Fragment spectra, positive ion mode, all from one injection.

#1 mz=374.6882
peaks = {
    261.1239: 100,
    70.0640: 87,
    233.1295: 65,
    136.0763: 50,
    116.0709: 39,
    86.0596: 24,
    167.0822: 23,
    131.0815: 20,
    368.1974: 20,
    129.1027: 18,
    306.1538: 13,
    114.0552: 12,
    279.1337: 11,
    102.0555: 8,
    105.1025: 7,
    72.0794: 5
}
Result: Fragments with one fitting formula: 167.0822 C8H11N2O2+, 136.0763 C8H10NO+, 131.0815 C5H11N2O2+, 129.1027 C6H13N2O+, 116.0709 C5H10NO2+, 114.0552 C5H8NO2+, 105.1025 C4H13N2O+, 102.0555 C4H8NO2+, 86.0596 C4H8NO+. Possible markers: 136.0763 (tyrosine immonium). Observed at 68 s.

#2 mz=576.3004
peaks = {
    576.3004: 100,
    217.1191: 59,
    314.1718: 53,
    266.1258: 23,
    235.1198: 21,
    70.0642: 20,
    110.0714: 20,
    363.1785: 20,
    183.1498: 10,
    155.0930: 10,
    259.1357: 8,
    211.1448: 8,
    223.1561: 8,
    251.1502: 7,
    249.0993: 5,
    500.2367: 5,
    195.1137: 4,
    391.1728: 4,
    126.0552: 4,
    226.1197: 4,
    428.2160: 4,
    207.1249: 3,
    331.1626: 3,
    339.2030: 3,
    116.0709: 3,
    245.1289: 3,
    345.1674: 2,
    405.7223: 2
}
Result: Fragments with one fitting formula: 155.0930 C6H11N4O+, 126.0552 C6H8NO2+, 110.0714 C5H8N3+. Possible markers: 110.0714 (histidine immonium). Observed at 87 s.

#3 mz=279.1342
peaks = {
    147.0923: (100, "C9H11N2+ (*n1cnc2cc(C)c(C)cc21)"),
    84.9587: 15,
    120.0811: (5, "C8H10N+"),
    70.0638: 5
}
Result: Likely alpha-ribazole, Cc1cc2ncn(C3OC(CO)C(O)C3O)c2cc1C (C14H18N2O4, [M+H]+). Likely class: Nucleoside and nucleotide analogues. Observed at 110 s.
Possible structures for C14H18N2O4 [M+H]+ (probability): 0.81 alpha-ribazole, Cc1cc2ncn(C3OC(CO)C(O)C3O)c2cc1C | 0.19 not listed

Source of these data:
Sample origin: Burkholderia dolosa
Instrument: impact II
Run details: extract: solid-phase extraction; strain: AU0158; medium: LB; time: 24 h
Project: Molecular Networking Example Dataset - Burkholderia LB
Tags: Burkholderia, ornibactin
Repository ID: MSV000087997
